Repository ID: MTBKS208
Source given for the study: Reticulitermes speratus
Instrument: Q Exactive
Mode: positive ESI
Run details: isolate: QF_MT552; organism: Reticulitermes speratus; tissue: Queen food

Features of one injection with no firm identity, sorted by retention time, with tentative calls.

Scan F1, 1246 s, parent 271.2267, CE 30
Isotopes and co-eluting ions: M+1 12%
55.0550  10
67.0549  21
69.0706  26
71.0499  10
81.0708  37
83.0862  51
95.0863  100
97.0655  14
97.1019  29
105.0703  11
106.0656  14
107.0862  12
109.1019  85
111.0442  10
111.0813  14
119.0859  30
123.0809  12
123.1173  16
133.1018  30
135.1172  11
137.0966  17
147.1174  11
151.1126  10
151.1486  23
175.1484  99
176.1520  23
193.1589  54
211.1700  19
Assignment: Ion C16H31O3+, likely [M+H]+ of C16H30O3; structure open.
Peaks: 55.0550: C4H7+; 67.0549: C5H7+; 69.0706: C5H9+; 71.0499: C4H7O+; 81.0708: C6H9+ (loss of C10H22O3); 83.0862: C6H11+ (loss of C10H20O3); 95.0863: C7H11+ (loss of C9H20O3); 97.0655: C6H9O+ (loss of C10H22O2); 97.1019: C7H13+ (loss of C9H18O3); 105.0703: C8H9+ (loss of C8H22O3); 107.0862: C8H11+ (loss of C8H20O3); 109.1019: C8H13+ (loss of C8H18O3); 111.0442: C6H7O2+ (loss of C10H24O); 111.0813: C7H11O+ (loss of C9H20O2); 119.0859: C9H11+ (loss of C7H20O3); 123.0809: C8H11O+ (loss of C8H20O2); 123.1173: C9H15+ (loss of C7H16O3); 133.1018: C10H13+ (loss of C6H18O3); 135.1172: C10H15+ (loss of C6H16O3); 137.0966: C9H13O+ (loss of C7H18O2); 147.1174: C11H15+ (loss of C5H16O3); 151.1486: C11H19+ (loss of C5H12O3); 175.1484: C13H19+ (loss of C3H12O3); 193.1589: C13H21O+ (loss of C3H10O2); 211.1700: C13H23O2+ (loss of C3H8O)

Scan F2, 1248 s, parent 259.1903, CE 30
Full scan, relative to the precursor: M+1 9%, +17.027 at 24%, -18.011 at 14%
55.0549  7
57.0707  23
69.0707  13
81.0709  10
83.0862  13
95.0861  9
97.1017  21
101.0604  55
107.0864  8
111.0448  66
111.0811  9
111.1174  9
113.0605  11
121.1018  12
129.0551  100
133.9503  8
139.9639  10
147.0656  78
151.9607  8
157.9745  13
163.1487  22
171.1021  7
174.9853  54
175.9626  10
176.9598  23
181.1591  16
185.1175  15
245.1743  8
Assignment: Ion C14H27O4+, likely [M+H]+ of C14H26O4; structure open. Likely class: Fatty Acyls.
Possible structures for C14H26O4 [M+H]+ (probability): dibutyladipate, CCCCOC(=O)CCCCC(=O)OCCCC 30%; Diisobutyl adipate, CC(C)COC(=O)CCCCC(=O)OCC(C)C 19%; not listed 51%
Peaks: 55.0549: C4H7+; 57.0707: C4H9+; 69.0707: C5H9+ (loss of C9H18O4); 81.0709: C6H9+ (loss of C8H18O4); 83.0862: C6H11+ (loss of C8H16O4); 95.0861: C7H11+ (loss of C7H16O4); 97.1017: C7H13+ (loss of C7H14O4); 101.0604: C5H9O2+ (loss of C9H18O2); 107.0864: C8H11+ (loss of C6H16O4); 111.0448: C6H7O2+ (loss of C8H20O2); 111.0811: C7H11O+ (loss of C7H16O3); 111.1174: C8H15+ (loss of C6H12O4); 113.0605: C6H9O2+ (loss of C8H18O2); 121.1018: C9H13+ (loss of C5H14O4); 129.0551: C6H9O3+ (loss of C8H18O); 147.0656: C6H11O4+ (loss of C8H16); 163.1487: C12H19+ (loss of C2H8O4); 171.1021: C9H15O3+ (loss of C5H12O); 181.1591: C12H21O+ (loss of C2H6O3); 185.1175: C10H17O3+ (loss of C4H10O)

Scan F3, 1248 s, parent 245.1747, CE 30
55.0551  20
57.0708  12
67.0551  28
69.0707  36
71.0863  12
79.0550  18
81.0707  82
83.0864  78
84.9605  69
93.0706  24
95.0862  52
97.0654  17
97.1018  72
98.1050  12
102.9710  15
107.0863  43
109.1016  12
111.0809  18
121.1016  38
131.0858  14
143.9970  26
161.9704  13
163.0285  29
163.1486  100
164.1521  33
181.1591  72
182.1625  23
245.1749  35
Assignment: Tentatively Brassylic acid, O=C(O)CCCCCCCCCCCC(=O)O or a related isomer (C13H24O4, [M+H]+). The spectrum may be mixed.
Possible structures for C13H24O4 [M+H]+ (probability): Brassylic acid, O=C(O)CCCCCCCCCCCC(=O)O 47%; not listed 53%
Peaks: 55.0551: C4H7+ (loss of C9H18O4); 57.0708: C4H9+ (loss of C9H16O4); 67.0551: C5H7+ (loss of C8H18O4); 69.0707: C5H9+ (loss of C8H16O4); 71.0863: C5H11+ (loss of C8H14O4); 79.0550: C6H7+ (loss of C7H18O4); 81.0707: C6H9+ (loss of C7H16O4); 83.0864: C6H11+ (loss of C7H14O4); 93.0706: C7H9+ (loss of C6H16O4); 95.0862: C7H11+ (loss of C6H14O4); 97.0654: C6H9O+ (loss of C7H16O3); 97.1018: C7H13+ (loss of C6H12O4); 107.0863: C8H11+ (loss of C5H14O4); 109.1016: C8H13+ (loss of C5H12O4); 111.0809: C7H11O+ (loss of C6H14O3); 121.1016: C9H13+ (loss of C4H12O4); 131.0858: C10H11+ (loss of C3H14O4); 163.1486: C12H19+ (loss of CH6O4); 181.1591: C12H21O+ (loss of CH2O2 + H2O); 245.1749: precursor

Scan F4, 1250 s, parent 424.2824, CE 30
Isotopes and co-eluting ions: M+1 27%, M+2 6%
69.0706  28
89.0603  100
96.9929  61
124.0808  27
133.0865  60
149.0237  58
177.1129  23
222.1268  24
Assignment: Ion C22H43KNO4+, likely [M+K]+ of C22H43NO4; structure open. Another ion of the same compound would help confirm this.
Peaks: 69.0706: C5H9+; 96.9929: C4HO3+; 222.1268: C11H21KNO+

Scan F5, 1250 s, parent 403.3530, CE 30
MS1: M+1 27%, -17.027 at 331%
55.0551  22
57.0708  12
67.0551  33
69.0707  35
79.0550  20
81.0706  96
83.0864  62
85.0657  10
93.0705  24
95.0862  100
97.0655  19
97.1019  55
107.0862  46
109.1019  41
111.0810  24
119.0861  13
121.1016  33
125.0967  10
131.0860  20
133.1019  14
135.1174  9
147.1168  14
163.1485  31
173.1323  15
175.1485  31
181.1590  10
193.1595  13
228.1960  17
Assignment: Ion C22H47N2O4+, likely [M+NH4]+ of C22H43NO4; structure open. Another ion of the same compound would help confirm this.
Peaks: 55.0551: C4H7+; 57.0708: C4H9+; 67.0551: C5H7+; 69.0707: C5H9+; 79.0550: C6H7+; 81.0706: C6H9+; 83.0864: C6H11+; 85.0657: C5H9O+; 93.0705: C7H9+; 95.0862: C7H11+; 97.0655: C6H9O+; 97.1019: C7H13+; 107.0862: C8H11+; 109.1019: C8H13+; 111.0810: C7H11O+; 119.0861: C9H11+; 121.1016: C9H13+; 125.0967: C8H13O+; 131.0860: C10H11+; 133.1019: C10H13+; 135.1174: C10H15+; 147.1168: C11H15+; 163.1485: C12H19+; 173.1323: C13H17+; 175.1485: C13H19+; 181.1590: C12H21O+; 193.1595: C13H21O+; 228.1960: C13H26NO2+ (loss of C9H21NO2)

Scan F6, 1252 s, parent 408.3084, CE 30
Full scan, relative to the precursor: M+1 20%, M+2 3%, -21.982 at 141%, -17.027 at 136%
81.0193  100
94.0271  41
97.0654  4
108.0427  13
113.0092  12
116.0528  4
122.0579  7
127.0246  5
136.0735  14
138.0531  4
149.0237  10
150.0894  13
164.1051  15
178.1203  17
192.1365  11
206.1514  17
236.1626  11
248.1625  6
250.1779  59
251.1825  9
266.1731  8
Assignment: Ion C22H43NNaO4+, likely [M+Na]+ of C22H43NO4; structure open. Another ion of the same compound would help confirm this.
Peaks: 81.0193: CH5O4+; 94.0271: C3H5NNaO+; 97.0654: C6H9O+; 108.0427: C4H7NNaO+; 122.0579: C5H9NNaO+; 136.0735: C6H11NNaO+; 150.0894: C7H13NNaO+; 164.1051: C8H15NNaO+; 178.1203: C9H17NNaO+; 192.1365: C10H19NNaO+; 206.1514: C11H21NNaO+; 236.1626: C12H23NNaO2+ (loss of C10H20O2); 248.1625: C13H23NNaO2+ (loss of C9H20O2); 250.1779: C13H25NNaO2+ (loss of C9H18O2); 266.1731: C13H25NNaO3+ (loss of C9H18O)

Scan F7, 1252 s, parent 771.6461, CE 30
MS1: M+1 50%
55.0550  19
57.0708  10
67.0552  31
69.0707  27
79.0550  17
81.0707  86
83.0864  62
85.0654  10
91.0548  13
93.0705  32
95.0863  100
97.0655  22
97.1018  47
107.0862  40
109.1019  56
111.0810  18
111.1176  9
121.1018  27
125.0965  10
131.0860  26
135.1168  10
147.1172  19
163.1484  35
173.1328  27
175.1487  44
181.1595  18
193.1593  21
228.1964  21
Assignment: Formula: undetermined. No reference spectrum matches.

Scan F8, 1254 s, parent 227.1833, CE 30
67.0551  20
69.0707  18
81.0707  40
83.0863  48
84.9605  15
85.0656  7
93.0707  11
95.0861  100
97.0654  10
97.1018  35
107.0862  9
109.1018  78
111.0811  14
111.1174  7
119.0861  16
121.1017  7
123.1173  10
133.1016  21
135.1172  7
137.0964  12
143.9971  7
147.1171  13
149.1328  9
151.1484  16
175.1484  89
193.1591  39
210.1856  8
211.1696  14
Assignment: Formula: undetermined. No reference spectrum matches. The spectrum may be mixed.

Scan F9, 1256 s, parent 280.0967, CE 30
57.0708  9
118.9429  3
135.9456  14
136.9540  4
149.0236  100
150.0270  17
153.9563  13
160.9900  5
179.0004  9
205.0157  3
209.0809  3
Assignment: Tentative formulas, best first: C17H14NO3+, score 0.29. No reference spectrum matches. The spectrum may be mixed.

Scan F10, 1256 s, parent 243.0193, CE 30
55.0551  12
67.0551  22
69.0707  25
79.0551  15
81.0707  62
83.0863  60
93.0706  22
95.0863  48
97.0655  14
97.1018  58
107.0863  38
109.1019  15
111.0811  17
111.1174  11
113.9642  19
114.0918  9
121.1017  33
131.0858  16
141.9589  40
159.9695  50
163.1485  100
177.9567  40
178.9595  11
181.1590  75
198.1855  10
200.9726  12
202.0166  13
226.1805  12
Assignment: Likely inorganic or metal-containing ion. This scan alone may not settle the call.

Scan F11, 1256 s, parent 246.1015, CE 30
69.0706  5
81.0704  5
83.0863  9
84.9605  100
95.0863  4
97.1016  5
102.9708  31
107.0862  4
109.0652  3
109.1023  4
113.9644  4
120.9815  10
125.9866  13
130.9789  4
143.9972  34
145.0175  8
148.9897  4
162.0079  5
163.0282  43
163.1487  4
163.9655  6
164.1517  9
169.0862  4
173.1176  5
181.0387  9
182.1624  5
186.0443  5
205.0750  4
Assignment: Likely calcium adduct ion: CaC9H20NO4+.

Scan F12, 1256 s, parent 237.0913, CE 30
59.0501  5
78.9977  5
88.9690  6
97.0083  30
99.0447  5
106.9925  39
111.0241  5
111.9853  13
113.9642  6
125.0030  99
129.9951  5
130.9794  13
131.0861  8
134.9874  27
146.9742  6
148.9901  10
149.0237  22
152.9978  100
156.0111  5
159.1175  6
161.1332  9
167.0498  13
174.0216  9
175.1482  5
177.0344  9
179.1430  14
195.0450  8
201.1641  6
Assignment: Formula: undetermined. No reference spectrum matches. The spectrum may be mixed.

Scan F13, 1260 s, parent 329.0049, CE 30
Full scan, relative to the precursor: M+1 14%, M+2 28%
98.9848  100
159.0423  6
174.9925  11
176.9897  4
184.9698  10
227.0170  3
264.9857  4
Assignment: Likely inorganic or metal-containing ion. This scan alone may not settle the call.

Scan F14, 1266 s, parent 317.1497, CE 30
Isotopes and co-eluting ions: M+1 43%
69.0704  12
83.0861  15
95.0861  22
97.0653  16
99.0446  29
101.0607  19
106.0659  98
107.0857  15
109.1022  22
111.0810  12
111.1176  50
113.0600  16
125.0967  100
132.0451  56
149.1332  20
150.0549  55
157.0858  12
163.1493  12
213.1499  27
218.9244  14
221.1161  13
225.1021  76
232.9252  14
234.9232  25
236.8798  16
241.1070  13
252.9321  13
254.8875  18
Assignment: Formula: undetermined. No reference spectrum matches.

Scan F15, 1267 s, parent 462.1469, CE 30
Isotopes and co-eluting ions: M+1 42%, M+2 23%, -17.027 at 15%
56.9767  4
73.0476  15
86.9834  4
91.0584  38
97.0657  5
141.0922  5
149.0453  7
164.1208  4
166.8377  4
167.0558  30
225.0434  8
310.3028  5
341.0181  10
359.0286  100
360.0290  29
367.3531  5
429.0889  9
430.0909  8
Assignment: Likely siloxane background ion.

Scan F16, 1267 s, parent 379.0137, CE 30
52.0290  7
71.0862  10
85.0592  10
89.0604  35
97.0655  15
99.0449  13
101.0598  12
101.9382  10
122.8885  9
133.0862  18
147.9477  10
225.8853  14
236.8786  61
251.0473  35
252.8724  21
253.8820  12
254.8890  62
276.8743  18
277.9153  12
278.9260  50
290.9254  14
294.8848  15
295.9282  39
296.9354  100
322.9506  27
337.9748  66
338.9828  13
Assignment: Likely inorganic or metal-containing ion.

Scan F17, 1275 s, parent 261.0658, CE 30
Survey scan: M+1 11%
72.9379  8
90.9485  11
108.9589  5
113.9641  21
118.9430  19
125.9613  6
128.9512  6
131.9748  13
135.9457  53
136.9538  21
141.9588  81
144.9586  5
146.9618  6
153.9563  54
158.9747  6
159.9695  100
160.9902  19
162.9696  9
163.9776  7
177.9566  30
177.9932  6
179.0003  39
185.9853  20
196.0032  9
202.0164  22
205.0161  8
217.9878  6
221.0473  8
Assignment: Likely iron adduct ion: FeC9H19NO4+.

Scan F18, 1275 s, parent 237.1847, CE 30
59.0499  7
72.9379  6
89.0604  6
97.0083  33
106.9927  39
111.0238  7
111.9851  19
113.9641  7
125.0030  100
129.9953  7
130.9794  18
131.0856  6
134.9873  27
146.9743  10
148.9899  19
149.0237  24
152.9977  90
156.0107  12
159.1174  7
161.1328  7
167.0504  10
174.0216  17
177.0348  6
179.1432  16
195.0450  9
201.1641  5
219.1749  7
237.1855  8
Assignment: Best ion formula, uncertain: C15H25O2+. The call may need more than this one scan. Much of the strong signal is not assigned to this ion. The spectrum may be mixed.

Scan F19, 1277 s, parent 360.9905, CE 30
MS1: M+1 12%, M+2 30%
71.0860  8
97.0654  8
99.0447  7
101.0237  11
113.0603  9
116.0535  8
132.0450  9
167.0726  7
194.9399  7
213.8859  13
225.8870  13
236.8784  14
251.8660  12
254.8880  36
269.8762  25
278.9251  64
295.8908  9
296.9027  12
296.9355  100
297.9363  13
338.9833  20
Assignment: Likely inorganic or metal-containing ion.
